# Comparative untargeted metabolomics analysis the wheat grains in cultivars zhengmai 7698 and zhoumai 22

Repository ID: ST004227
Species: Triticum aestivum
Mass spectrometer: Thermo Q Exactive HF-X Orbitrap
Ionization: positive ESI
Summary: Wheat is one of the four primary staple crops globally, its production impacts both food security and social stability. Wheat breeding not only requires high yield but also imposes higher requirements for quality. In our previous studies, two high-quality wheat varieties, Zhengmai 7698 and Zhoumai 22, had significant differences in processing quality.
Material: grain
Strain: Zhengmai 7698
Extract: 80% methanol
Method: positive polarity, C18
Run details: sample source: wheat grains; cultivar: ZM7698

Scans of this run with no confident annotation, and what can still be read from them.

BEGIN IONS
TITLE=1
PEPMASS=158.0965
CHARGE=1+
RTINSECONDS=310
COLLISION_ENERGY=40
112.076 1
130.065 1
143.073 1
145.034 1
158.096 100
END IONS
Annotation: Ion formula C11H12N+; adduct and structure open. Confidence 0.96.
Chance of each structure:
1-ethylquinolin-1-ium, CC[n+]1cccc2ccccc21 as [M]+ 0.30
5'-methylspiro[cyclopropane-1,3'-indole], Cc1ccc2c(c1)C1(C=N2)CC1 as [M+H]+ 0.06
3-[(E)-prop-1-enyl]-1H-indole, CC=Cc1c[nH]c2ccccc12 as [M+H]+ 0.04
something else 0.60
Peak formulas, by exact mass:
158.096 precursor
143.073 C10H9N+•
130.065 C9H8N+

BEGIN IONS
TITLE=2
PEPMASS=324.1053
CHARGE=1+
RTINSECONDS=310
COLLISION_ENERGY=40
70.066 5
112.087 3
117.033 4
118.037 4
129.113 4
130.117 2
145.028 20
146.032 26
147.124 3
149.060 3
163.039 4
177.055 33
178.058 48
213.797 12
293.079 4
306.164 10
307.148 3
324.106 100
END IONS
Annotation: By mass alone: 147.124 C5H15N4O+, 129.113 C5H13N4+, 112.087 C5H10N3+, 70.066 C4H8N+. The spectrum may be mixed.

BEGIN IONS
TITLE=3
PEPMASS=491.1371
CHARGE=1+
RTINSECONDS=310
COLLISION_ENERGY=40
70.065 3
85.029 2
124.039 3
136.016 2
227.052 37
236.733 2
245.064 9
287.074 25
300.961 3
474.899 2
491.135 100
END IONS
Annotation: By mass alone: 85.029 C4H5O2+, 70.065 C4H8N+.
